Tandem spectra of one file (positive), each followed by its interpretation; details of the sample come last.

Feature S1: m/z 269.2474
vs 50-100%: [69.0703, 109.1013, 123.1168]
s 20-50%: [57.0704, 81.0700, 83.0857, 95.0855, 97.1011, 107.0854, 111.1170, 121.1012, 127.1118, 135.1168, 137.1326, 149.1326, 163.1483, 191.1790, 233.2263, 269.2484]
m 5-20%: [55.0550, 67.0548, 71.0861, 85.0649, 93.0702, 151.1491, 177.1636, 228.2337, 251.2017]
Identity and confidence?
Ion C17H33O2+, likely [M+H]+ of C17H32O2; structure open. Retention 9.3 min.
Assigned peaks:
269.2484: C17H33O2+ (precursor)
233.2263: C17H29+
191.1790: C14H23+
151.1491: C11H19+
137.1326: C10H17+
135.1168: C10H15+
127.1118: C8H15O+
123.1168: C9H15+
121.1012: C9H13+
111.1170: C8H15+
109.1013: C8H13+
107.0854: C8H11+
97.1011: C7H13+
95.0855: C7H11+
93.0702: C7H9+
85.0649: C5H9O+
83.0857: C6H11+
81.0700: C6H9+
71.0861: C5H11+
69.0703: C5H9+
67.0548: C5H7+
57.0704: C4H9+
55.0550: C4H7+
Candidates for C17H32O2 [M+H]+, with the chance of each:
CC(O)CC1C(C)(O)CCC2C(C)(C)CCCC21C (0.16)
other (0.84)

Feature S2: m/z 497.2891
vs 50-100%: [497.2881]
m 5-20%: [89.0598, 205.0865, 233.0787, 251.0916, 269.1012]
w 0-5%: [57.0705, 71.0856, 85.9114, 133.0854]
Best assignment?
Tentative composition C28H42NaO6+. This ion alone may not settle the call. Retention 10.0 min.
Assigned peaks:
497.2881: C28H42NaO6+ (precursor)
251.0916: C13H15O5+
233.0787: C11H14NaO4+
205.0865: C12H13O3+
71.0856: C5H11+
57.0705: C4H9+

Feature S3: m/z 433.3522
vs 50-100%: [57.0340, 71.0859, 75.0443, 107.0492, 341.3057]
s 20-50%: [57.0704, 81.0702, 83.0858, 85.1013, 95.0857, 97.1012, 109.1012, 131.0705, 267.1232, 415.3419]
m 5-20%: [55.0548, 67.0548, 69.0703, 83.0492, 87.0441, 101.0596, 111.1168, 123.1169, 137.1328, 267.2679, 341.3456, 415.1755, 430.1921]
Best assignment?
Tentatively 3-(2,3-Dihydroxypropoxy)-2-hydroxypropyl stearate, CCCCCCCCCCCCCCCCCC(=O)OCC(O)COCC(O)CO or a related isomer (C24H48O6, [M+H]+). Retention 10.2 min.
Assigned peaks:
415.3419: C24H47O5+
341.3057: C21H41O3+
267.2679: C18H35O+
137.1328: C10H17+
131.0705: C6H11O3+
123.1169: C9H15+
111.1168: C8H15+
109.1012: C8H13+
107.0492: C7H7O+
101.0596: C5H9O2+
97.1012: C7H13+
95.0857: C7H11+
87.0441: C4H7O2+
85.1013: C6H13+
83.0858: C6H11+
83.0492: C5H7O+
81.0702: C6H9+
75.0443: C3H7O2+
71.0859: C5H11+
69.0703: C5H9+
67.0548: C5H7+
57.0704: C4H9+
57.0340: C3H5O+
55.0548: C4H7+
Candidates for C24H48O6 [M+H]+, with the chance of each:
3-(2,3-Dihydroxypropoxy)-2-hydroxypropyl stearate, CCCCCCCCCCCCCCCCCC(=O)OCC(O)COCC(O)CO (0.57)
[2-(2,3-dihydroxypropoxy)-3-hydroxypropyl] octadecanoate, CCCCCCCCCCCCCCCCCC(=O)OCC(CO)OCC(O)CO (0.07)
CCCCCCCCCCCCCCCCCC(=O)OC(CO)COCC(O)CO (0.06)
CC(C)CCCCCCCCCCCCCCC(=O)OCC(O)COCC(O)CO (0.03)
other (0.27)

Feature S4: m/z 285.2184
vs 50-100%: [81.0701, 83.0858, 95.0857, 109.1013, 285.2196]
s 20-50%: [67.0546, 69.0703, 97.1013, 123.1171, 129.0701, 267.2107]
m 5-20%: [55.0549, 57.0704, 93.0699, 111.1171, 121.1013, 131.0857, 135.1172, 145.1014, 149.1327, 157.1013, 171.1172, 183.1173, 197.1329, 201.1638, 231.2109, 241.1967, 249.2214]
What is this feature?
Tentative composition C18H30NaO+. This ion alone may not settle the call. Retention 9.3 min.
Assigned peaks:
285.2196: C18H30NaO+ (precursor)
249.2214: C17H29O+
231.2109: C17H27+
201.1638: C15H21+
149.1327: C11H17+
145.1014: C11H13+
135.1172: C10H15+
131.0857: C10H11+
123.1171: C9H15+
121.1013: C9H13+
111.1171: C8H15+
109.1013: C8H13+
97.1013: C7H13+
95.0857: C7H11+
93.0699: C7H9+
83.0858: C6H11+
81.0701: C6H9+
69.0703: C5H9+
67.0546: C5H7+
57.0704: C4H9+
55.0549: C4H7+

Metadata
Species: Mus musculus
MS platform: Q Exactive
Preparation in this study: Microflow LC on a Q Exactive.
Study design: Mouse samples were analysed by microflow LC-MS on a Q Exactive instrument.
Sample metadata: method: microflow LC, Q Exactive
Project: 07192021 samples QE data
